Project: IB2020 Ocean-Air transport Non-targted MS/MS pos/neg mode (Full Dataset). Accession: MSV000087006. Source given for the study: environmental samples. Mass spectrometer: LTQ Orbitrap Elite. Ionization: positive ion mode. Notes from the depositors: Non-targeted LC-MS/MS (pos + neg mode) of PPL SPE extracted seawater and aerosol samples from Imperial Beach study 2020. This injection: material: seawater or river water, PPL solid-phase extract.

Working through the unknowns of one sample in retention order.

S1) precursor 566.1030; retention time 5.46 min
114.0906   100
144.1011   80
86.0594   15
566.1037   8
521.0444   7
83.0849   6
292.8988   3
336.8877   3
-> Fragments with one fitting formula: 144.1011 C7H14NO2+, 114.0906 C6H12NO+, 86.0594 C4H8NO+, 83.0849 C6H11+. No formula scored well. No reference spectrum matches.

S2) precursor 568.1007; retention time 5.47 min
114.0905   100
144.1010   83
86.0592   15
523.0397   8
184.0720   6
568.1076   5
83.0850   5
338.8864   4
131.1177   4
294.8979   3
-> Fragments with one fitting formula: 144.1010 C7H14NO2+, 114.0905 C6H12NO+, 86.0592 C4H8NO+, 83.0850 C6H11+. No formula scored well. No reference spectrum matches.

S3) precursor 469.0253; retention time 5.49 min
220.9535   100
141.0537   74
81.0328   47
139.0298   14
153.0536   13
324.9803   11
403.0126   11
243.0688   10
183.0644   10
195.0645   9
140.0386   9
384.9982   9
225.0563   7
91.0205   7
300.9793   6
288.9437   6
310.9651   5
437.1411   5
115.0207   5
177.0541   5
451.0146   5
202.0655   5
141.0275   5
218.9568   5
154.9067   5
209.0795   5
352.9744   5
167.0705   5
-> Fragments with one fitting formula: 153.0536 C8H9O3+, 141.0537 C7H9O3+, 81.0328 C5H5O+. No formula scored well. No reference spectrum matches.

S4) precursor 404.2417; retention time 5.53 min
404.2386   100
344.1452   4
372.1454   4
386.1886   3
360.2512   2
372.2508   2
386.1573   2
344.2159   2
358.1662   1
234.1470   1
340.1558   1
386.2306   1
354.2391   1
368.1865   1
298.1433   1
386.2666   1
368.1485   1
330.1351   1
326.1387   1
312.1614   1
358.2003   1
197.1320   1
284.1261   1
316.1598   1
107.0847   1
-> Mass differences fit H2O to 386.2306, CO2 to 360.2512. Fragments with one fitting formula: 107.0847 C8H11+. No formula scored well. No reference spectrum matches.

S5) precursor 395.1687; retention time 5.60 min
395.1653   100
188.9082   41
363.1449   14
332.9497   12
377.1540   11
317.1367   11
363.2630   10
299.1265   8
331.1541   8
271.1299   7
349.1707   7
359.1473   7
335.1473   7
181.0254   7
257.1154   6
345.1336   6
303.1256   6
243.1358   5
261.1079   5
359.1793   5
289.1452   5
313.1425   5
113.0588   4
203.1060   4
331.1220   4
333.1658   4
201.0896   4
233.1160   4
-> Mass differences fit 2 H2O to 359.1473, C2H4O2 to 335.1473. The ion is C20H27O8+. This scan alone may not settle the call.

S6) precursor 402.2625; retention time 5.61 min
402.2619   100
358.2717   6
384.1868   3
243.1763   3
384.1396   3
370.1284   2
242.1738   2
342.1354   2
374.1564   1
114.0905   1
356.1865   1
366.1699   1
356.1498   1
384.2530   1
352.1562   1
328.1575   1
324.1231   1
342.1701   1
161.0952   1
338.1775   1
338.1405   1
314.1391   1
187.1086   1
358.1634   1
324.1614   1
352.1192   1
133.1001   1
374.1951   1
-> Mass differences fit CO2 to 358.2717. Ion formula probably C24H36NO4+. This scan alone may not settle the call.

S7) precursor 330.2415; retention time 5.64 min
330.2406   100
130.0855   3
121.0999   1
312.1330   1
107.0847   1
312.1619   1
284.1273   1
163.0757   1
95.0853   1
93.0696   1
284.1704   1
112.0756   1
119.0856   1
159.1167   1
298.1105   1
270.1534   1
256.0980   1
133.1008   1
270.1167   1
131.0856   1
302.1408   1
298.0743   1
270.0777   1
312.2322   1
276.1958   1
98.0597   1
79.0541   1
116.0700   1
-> Fragments with one fitting formula: 130.0855 C6H12NO2+, 121.0999 C9H13+, 107.0847 C8H11+, 95.0853 C7H11+, 93.0696 C7H9+. No formula scored well. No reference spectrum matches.

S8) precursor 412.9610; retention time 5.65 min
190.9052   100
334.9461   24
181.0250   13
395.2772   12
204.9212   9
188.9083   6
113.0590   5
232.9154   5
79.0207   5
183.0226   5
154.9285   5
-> Reads as inorganic or metal-containing ion.

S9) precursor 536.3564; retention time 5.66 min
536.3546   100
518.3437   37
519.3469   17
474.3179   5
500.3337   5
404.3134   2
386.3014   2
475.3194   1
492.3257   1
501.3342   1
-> Mass differences fit H2O to 518.3437, 2 H2O to 500.3337. Ion formula probably C30H50NO7+.

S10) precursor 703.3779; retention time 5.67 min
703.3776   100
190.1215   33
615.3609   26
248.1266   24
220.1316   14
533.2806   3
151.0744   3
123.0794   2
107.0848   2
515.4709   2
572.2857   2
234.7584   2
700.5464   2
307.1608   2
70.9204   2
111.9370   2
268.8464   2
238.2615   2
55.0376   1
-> Fragments with one fitting formula: 151.0744 C9H11O2+, 123.0794 C8H11O+, 107.0848 C8H11+. Candidate ion formulas, none certain: C37H55N2O11+, score 0.21. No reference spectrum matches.

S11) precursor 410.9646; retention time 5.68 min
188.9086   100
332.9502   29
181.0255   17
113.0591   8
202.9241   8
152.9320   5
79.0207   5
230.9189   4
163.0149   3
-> Reads as inorganic or metal-containing ion.

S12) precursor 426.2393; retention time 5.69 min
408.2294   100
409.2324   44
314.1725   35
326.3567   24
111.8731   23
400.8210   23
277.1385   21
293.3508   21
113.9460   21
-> Ion formula probably C23H37ClNO4+. This scan alone may not settle the call.

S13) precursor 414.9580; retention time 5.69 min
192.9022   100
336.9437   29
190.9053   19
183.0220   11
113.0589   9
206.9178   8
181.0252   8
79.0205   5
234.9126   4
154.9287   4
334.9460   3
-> Reads as inorganic or metal-containing ion.

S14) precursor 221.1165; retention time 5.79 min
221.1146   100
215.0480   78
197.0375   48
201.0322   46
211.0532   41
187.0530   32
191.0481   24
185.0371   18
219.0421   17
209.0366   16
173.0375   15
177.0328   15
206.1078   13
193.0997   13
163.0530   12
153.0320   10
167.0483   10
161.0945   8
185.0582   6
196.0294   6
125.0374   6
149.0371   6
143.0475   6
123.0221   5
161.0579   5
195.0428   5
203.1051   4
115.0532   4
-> The ion is C13H17O3+. This scan alone may not settle the call.

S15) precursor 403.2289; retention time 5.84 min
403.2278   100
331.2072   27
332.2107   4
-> C18H36NaO8+; most likely C18H36O8 as [M+Na]+. No structure assigned.
Possible structures for C18H36O8 [M+Na]+ (probability): CC(O)COC(C)COC(C)COC(C)COC(C)COCCC(=O)O 30% | CCC(C)COCCOCCOCCOCCOCCOCCC(=O)O 12% | CC(O)COC(C)COC(C)COC(C)COC(C)COC(C)C(=O)O (in silico) 3% | something else 55%

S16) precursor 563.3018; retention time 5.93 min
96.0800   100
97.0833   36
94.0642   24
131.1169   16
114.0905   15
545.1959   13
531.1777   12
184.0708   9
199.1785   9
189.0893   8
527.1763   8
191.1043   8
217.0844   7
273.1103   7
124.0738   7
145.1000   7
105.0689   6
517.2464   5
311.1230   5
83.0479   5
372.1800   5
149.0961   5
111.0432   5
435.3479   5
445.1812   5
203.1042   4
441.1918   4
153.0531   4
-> Fragments with one fitting formula: 145.1000 C11H13+, 131.1169 C6H15N2O+, 114.0905 C6H12NO+, 96.0800 C6H10N+, 94.0642 C6H8N+. No formula scored well. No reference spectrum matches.

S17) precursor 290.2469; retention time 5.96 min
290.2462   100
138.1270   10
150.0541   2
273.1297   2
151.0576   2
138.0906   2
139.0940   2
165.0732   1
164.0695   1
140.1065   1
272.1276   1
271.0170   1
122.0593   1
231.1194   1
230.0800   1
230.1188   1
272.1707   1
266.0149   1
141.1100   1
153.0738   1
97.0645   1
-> The ion is C19H32NO+. This scan alone may not settle the call.

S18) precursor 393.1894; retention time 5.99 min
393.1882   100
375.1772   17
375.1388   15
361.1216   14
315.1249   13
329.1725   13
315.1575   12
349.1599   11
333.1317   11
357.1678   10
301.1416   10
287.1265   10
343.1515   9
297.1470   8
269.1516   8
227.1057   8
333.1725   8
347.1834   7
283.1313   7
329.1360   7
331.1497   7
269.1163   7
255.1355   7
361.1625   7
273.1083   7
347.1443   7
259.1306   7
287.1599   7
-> Mass differences fit H2O to 375.1772, 2 H2O to 357.1678, CH2O2 to 347.1834, CH2O2 + H2O to 329.1725. C21H29O7+; most likely C21H28O7 as [M+H]+. No structure assigned.

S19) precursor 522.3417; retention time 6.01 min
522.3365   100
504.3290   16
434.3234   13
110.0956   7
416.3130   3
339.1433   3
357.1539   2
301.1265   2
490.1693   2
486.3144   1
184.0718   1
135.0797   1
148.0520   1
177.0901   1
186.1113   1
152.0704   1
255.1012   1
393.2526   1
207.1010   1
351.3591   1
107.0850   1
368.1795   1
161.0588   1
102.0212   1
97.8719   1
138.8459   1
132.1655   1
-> Mass differences fit H2O to 504.3290. Fragments with one fitting formula: 135.0797 C9H11O+, 110.0956 C7H12N+. No formula scored well. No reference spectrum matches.
